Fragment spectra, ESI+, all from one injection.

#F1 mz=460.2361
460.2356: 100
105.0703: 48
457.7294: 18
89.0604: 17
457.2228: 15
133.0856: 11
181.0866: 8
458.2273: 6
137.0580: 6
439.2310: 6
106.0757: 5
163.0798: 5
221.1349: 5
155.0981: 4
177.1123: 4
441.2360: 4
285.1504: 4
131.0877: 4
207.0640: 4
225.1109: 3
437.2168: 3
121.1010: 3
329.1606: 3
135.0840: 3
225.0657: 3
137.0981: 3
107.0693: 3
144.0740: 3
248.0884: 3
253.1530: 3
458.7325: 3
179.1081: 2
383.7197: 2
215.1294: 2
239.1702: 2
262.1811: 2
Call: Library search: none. No confident formula. Fragments with one fitting formula: 121.1010 C9H13+, 105.0703 C8H9+. It comes off at 268 s.

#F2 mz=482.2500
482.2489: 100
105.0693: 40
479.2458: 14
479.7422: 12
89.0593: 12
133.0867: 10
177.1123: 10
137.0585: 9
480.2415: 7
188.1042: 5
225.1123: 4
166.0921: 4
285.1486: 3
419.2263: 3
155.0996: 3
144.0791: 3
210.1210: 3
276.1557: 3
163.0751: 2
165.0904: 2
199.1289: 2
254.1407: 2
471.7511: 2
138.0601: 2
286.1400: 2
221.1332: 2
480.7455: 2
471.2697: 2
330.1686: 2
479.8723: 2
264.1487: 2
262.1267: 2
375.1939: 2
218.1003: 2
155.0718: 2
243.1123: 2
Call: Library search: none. No confident formula. Fragments with one fitting formula: 105.0693 C8H9+, 89.0593 C4H9O2+. Often a marker: 89.0593 (polyethylene glycol unit); isomers are possible. It comes off at 268 s.

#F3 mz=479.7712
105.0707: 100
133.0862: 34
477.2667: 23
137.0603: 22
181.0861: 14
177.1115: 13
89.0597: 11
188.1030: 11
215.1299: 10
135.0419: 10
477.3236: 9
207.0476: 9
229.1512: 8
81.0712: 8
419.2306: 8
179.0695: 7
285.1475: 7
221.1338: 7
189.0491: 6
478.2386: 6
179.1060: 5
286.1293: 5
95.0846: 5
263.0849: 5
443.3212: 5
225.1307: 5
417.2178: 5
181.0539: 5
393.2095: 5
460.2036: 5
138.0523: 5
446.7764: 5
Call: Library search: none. No confident formula. Fragments with one fitting formula: 89.0597 C4H9O2+. It comes off at 269 s.

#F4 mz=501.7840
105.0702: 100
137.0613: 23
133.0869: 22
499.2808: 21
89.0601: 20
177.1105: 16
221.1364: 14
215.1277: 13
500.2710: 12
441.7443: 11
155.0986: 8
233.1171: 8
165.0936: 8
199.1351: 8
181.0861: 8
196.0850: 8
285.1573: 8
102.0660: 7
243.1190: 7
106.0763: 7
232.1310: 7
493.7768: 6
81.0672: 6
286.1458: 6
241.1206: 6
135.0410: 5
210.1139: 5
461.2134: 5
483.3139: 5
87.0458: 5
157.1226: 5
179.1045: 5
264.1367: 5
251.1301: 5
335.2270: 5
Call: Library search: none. No confident formula. Fragments with one fitting formula: 157.1226 C9H17O2+, 105.0702 C8H9+, 102.0660 C3H8N3O+, 89.0601 C4H9O2+. Often a marker: 89.0601 (polyethylene glycol unit); isomers are possible. It comes off at 270 s.

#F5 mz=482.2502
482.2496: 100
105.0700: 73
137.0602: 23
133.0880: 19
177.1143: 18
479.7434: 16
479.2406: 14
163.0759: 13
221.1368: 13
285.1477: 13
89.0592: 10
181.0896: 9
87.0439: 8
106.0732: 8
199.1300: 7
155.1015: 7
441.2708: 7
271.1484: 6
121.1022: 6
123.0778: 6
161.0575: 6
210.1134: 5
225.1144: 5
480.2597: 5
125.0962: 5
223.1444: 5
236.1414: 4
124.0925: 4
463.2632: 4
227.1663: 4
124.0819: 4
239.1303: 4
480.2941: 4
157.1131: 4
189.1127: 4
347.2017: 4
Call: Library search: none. No confident formula. Fragments with one fitting formula: 137.0602 C8H9O2+, 125.0962 C8H13O+, 105.0700 C8H9+, 89.0592 C4H9O2+, 87.0439 C4H7O2+. It comes off at 270 s.

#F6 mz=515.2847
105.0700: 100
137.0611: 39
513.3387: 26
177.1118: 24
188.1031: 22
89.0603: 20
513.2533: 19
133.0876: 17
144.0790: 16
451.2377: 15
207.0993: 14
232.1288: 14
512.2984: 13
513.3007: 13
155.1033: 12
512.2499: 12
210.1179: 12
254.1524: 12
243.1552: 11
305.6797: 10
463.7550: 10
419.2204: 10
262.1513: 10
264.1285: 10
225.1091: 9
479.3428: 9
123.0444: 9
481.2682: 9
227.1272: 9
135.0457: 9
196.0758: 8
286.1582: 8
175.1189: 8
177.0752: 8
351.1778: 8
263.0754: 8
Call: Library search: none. No confident formula. Fragments with one fitting formula: 123.0444 C7H7O2+, 105.0700 C8H9+, 89.0603 C4H9O2+. Often a marker: 89.0603 (polyethylene glycol unit); isomers are possible. It comes off at 271 s.

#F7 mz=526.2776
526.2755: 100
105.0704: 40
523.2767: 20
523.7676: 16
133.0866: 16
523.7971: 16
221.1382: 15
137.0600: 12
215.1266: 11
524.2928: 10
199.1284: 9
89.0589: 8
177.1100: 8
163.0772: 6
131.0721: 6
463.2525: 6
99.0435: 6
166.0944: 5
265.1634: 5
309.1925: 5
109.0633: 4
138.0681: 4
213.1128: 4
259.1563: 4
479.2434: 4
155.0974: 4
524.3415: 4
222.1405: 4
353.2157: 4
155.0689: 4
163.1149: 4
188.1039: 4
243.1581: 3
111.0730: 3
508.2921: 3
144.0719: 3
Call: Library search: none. No confident formula. Fragments with one fitting formula: 137.0600 C8H9O2+, 105.0704 C8H9+, 89.0589 C4H9O2+. Often a marker: 89.0589 (polyethylene glycol unit); isomers are possible. It comes off at 271 s.

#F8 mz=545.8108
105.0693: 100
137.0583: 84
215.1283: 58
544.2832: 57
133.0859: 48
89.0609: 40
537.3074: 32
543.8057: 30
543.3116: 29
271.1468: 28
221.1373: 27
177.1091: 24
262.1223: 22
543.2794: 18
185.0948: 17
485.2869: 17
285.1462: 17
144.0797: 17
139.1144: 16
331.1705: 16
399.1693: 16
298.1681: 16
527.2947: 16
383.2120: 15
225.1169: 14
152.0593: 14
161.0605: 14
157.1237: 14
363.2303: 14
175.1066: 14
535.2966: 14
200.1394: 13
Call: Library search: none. No confident formula. Fragments with one fitting formula: 105.0693 C8H9+. It comes off at 271 s.
